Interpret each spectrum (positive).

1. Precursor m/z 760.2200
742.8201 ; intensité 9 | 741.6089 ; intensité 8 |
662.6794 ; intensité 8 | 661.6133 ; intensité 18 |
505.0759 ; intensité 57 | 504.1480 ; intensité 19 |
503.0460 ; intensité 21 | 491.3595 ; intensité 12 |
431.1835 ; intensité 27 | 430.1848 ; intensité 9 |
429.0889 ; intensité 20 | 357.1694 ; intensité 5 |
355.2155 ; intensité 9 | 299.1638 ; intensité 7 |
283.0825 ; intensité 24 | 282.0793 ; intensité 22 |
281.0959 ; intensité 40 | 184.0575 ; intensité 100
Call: Likely siloxane background ion. A better scan would help confirm this. Estimated probability 0.93. RT 22.8 min.

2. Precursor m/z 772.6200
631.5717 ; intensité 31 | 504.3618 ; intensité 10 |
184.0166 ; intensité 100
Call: C44H87NO7P+; most likely C44H86NO7P as [M+H]+. No structure assigned. Class: Glycerophospholipids. A better scan would help confirm this. Estimated probability 0.82. RT 22.8 min.
Peaks: 184.0166 = C7H7NO3P+

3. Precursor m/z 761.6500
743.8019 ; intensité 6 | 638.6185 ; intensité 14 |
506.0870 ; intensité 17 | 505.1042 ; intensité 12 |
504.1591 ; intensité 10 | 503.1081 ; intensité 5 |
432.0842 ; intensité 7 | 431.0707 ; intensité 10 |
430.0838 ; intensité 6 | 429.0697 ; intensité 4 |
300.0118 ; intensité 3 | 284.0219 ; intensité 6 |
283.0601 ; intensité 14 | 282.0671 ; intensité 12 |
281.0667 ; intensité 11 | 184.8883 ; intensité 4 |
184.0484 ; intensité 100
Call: Tentative composition C43H90N2O6P+. A better scan would help confirm this. RT 22.7 min.

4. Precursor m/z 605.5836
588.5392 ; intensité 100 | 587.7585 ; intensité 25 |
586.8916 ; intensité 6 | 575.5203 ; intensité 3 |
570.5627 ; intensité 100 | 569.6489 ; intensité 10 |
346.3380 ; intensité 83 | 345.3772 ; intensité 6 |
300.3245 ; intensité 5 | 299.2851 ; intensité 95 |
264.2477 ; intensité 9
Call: Likely inorganic or metal-containing ion. A better scan would help confirm this. Estimated probability 0.78. RT 22.8 min.

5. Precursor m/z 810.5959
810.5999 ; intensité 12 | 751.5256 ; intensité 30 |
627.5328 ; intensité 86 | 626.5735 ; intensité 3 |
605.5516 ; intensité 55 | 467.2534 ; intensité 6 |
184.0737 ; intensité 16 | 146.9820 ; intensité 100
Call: Tentative composition C44H86NNaO8P+. A better scan would help confirm this. Estimated probability 0.85. RT 22.2 min.
Peaks: 146.9820 = C2H5NaO4P+; 467.2534 = C23H41NaO6P+; 605.5516 = C39H73O4+; 627.5328 = C39H72NaO4+ (loss of C5H14NO4P); 751.5256 = C41H77NaO8P+ (loss of C3H9N); 810.5999 = C44H86NNaO8P+ (precursor)

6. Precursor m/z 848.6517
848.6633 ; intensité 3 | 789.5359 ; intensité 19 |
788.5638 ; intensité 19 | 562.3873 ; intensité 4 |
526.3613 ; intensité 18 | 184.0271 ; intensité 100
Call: Tentative composition C50H91NO7P+. A better scan would help confirm this. RT 22.8 min.

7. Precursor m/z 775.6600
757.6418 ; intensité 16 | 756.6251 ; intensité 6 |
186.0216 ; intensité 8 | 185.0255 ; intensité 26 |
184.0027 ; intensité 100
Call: Tentative composition C44H90N2O6P+. The selected precursor is its M+2 isotope peak. RT 22.8 min.

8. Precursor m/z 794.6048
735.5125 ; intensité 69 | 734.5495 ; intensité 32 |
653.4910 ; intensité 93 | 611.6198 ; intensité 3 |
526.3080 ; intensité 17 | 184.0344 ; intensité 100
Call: Tentative composition C46H85NO7P+. A better scan would help confirm this. RT 21.7 min.

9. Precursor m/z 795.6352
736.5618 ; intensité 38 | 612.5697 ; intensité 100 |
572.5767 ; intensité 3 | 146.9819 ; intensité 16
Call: C44H89N2NaO6P+; most likely C44H89N2O6P as [M+Na]+. No structure assigned. Class: Sphingolipids. Estimated probability 0.76. RT 22.8 min.
Peaks: 146.9819 = C2H5NaO4P+; 612.5697 = C39H75NNaO2+ (loss of C5H14NO4P); 736.5618 = C41H80NNaO6P+ (loss of C3H9N)

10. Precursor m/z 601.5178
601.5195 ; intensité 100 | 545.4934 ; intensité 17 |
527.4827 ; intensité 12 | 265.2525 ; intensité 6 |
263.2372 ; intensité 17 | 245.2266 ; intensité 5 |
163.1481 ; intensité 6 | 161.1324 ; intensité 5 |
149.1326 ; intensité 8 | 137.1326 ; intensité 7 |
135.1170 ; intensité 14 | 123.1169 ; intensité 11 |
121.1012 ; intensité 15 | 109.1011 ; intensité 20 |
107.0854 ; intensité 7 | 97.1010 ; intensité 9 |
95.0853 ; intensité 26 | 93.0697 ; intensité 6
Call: Tentative composition C39H69O4+. Estimated probability 0.85. RT 22.5 min.
Peaks: 93.0697 = C7H9+; 95.0853 = C7H11+; 97.1010 = C7H13+; 107.0854 = C8H11+; 109.1011 = C8H13+; 121.1012 = C9H13+; 123.1169 = C9H15+; 135.1170 = C10H15+; 137.1326 = C10H17+; 149.1326 = C11H17+; 161.1324 = C12H17+; 163.1481 = C12H19+; 245.2266 = C18H29+; 263.2372 = C18H31O+; 265.2525 = C18H33O+; 527.4827 = C36H63O2+ (loss of C3H6O2); 545.4934 = C36H65O3+ (loss of C3H4O); 601.5195 = C39H69O4+ (precursor)

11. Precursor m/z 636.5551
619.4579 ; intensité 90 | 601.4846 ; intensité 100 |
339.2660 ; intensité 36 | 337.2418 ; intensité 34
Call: Tentative composition C39H74NO5+. A better scan would help confirm this. Some main peaks are unassigned, so the spectrum may be mixed. RT 22.5 min.

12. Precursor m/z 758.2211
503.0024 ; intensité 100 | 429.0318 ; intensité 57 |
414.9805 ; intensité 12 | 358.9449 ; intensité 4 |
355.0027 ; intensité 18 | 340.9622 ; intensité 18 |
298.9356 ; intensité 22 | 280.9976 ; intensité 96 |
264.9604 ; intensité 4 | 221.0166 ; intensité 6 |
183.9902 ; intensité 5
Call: Likely siloxane background ion. A better scan would help confirm this. Estimated probability 0.93. RT 22.7 min.

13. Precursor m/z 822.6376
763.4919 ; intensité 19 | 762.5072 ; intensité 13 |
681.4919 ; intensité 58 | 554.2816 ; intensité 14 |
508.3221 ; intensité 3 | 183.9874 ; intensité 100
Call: The ion is C48H89NO7P+. A better scan would help confirm this. RT 22.5 min.

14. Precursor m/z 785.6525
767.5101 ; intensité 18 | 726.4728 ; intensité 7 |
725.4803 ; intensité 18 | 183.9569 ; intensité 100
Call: Tentative composition C45H90N2O6P+. A better scan would help confirm this. RT 22.6 min.

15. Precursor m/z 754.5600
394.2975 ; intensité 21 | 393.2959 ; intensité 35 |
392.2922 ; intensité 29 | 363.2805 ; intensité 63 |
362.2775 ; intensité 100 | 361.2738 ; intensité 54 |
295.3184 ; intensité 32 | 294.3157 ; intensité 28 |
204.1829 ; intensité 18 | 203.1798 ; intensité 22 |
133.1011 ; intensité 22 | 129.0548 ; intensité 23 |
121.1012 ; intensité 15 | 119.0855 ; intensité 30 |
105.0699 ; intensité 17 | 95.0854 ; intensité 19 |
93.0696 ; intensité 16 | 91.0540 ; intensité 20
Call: Small ions: 133.1011 C10H13+, 129.0548 C6H9O3+, 121.1012 C9H13+, 119.0855 C9H11+, 105.0699 C8H9+, 95.0854 C7H11+, 93.0696 C7H9+, 91.0540 C7H7+. RT 21.9 min.

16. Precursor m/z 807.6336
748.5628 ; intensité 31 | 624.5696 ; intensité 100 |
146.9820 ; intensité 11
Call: A weak lead: SM 40:2;O2, C45H89N2O6P, [M+Na]+. Estimated probability 0.51. RT 22.4 min.
Peaks: 146.9820 = C2H5NaO4P+; 624.5696 = C40H75NNaO2+ (loss of C5H14NO4P); 748.5628 = C42H80NNaO6P+ (loss of C3H9N)

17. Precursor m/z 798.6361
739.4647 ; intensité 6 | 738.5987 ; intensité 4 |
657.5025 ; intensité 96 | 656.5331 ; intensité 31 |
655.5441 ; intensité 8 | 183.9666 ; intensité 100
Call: Tentative composition C46H89NO7P+. A better scan would help confirm this. Some main peaks are unassigned, so the spectrum may be mixed. RT 22.5 min.

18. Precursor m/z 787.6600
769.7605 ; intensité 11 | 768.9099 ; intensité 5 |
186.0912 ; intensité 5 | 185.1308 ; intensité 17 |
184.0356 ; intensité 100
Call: Tentative composition C45H90N2O6P+. The selected precursor is its M+2 isotope peak. RT 22.1 min.

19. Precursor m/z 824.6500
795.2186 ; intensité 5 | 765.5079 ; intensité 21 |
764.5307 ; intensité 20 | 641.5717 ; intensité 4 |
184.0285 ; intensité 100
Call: Tentative composition C48H91NO7P+. A better scan would help confirm this. Estimated probability 0.71. RT 22.7 min.
Peaks: 184.0285 = C8H9O3P+•

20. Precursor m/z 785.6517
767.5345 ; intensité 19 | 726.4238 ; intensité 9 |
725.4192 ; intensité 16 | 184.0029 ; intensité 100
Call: Tentative composition C45H90N2O6P+. A better scan would help confirm this. RT 22.0 min.

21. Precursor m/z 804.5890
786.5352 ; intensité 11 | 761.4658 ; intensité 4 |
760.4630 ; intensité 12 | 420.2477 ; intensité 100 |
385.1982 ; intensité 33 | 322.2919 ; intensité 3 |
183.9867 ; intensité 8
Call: The ion is C47H83NO7P+. A better scan would help confirm this. RT 22.8 min.

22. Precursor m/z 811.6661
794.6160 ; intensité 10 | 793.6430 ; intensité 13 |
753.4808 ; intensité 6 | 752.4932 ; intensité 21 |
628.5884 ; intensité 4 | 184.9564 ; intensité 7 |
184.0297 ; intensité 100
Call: Tentative composition C47H92N2O6P+. A better scan would help confirm this. RT 22.2 min.

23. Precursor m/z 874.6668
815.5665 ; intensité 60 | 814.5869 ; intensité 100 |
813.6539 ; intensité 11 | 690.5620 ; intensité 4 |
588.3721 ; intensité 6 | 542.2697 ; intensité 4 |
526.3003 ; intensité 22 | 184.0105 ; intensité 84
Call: Tentative composition C52H93NO7P+. A better scan would help confirm this. RT 22.9 min.

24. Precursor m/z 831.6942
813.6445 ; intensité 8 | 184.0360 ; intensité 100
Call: Tentative composition C47H96N2O7P+. A better scan would help confirm this. RT 22.6 min.

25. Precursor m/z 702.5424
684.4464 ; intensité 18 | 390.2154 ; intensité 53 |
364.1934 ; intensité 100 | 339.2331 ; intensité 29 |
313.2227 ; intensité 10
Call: Tentative composition C39H77NO7P+. A better scan would help confirm this. RT 21.8 min.

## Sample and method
Species: Homo sapiens
Instrument: LTQ Velos ETD
Preparation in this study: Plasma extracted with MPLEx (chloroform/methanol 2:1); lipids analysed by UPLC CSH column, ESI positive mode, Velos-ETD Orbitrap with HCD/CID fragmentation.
Sample: material: blood plasma; method: LC-MS/MS lipidomics, positive mode; clinical group: undiagnosed disease network participant (proband or relative)
Study: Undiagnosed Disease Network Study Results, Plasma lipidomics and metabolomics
